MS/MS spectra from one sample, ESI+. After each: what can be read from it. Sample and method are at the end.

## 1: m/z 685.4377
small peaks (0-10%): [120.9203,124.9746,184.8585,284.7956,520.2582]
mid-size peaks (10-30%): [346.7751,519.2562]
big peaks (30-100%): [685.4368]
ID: Tentative composition C42H63NaO4P+. This ion alone may not settle the call. Retention time: 389 s.

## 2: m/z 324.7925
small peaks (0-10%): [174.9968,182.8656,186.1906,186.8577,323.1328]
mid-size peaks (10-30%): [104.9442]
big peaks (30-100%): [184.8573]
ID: Likely inorganic or metal-containing ion. Retention time: 416 s.

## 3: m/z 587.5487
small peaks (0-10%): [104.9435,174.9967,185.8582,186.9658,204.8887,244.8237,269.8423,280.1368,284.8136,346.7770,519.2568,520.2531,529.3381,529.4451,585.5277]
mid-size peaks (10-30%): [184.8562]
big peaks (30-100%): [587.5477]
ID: Likely inorganic or metal-containing ion. Retention time: 417 s.

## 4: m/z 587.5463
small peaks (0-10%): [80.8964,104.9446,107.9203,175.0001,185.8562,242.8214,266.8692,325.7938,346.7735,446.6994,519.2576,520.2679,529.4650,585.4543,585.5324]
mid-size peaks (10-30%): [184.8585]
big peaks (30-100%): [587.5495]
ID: Likely inorganic or metal-containing ion. Retention time: 418 s.

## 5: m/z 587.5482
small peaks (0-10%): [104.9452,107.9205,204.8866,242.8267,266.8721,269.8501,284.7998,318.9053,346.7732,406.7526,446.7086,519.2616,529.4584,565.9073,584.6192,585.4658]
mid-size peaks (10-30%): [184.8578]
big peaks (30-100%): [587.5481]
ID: Likely inorganic or metal-containing ion. Retention time: 420 s.

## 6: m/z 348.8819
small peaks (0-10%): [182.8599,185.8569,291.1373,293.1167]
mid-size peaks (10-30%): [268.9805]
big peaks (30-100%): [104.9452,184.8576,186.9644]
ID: Likely inorganic or metal-containing ion. Retention time: 424 s.

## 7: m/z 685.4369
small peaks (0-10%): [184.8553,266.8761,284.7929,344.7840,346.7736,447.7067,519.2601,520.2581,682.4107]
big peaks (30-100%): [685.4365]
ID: Tentative composition C42H63NaO4P+. This ion alone may not settle the call. Retention time: 425 s.

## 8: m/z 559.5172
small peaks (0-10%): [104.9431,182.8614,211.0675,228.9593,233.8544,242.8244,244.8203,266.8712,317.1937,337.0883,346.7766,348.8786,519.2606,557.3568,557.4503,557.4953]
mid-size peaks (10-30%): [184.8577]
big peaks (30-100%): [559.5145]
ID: Likely inorganic or metal-containing ion. This scan alone may not settle the call. Retention time: 431 s.

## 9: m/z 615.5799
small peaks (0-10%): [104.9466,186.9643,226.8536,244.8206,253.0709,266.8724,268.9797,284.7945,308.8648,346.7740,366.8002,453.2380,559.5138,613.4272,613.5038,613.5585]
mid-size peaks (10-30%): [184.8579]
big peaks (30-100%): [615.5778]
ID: Likely inorganic or metal-containing ion. This scan alone may not settle the call. Retention time: 434 s.

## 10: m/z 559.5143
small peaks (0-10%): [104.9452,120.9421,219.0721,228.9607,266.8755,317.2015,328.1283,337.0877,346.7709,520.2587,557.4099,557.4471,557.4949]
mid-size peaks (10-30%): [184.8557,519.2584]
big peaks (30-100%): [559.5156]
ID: Likely inorganic or metal-containing ion. Retention time: 435 s.

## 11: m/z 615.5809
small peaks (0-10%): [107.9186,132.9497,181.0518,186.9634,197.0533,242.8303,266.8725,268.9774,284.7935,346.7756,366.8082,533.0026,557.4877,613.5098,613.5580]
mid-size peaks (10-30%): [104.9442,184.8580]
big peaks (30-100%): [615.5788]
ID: Likely inorganic or metal-containing ion. Retention time: 435 s.

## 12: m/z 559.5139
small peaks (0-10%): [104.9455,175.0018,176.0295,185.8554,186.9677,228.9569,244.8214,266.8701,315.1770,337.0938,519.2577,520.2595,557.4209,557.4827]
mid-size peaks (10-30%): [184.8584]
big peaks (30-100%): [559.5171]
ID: Likely inorganic or metal-containing ion. Retention time: 443 s.

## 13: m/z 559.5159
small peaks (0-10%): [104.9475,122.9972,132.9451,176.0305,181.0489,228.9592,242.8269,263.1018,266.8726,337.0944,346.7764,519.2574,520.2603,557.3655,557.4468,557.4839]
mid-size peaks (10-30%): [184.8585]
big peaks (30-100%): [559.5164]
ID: Likely inorganic or metal-containing ion. Retention time: 447 s.

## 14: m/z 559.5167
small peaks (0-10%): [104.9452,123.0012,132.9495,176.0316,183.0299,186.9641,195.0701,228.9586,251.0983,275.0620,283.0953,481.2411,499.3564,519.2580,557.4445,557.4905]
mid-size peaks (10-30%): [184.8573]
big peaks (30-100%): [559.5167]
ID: Likely inorganic or metal-containing ion. This scan alone may not settle the call. Retention time: 451 s.

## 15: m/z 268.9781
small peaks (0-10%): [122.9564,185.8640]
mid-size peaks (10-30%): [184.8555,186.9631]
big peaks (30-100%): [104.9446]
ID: Likely inorganic or metal-containing ion. This scan alone may not settle the call. Retention time: 452 s.

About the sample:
Acquired on: impact HD
Study design: Human gut bacteria were grown anaerobically in diluted BHI supplemented with coffee extract or a chemical mixture to study microbial biotransformation. Cultures of four species are compared with uninoculated medium controls and unsupplemented cultures.
Treatment: coffee extract
Run type: medium control
Setting: anaerobic
Time: 48 h
Medium: diluted BHI
Extract: 50% methanol-water
Data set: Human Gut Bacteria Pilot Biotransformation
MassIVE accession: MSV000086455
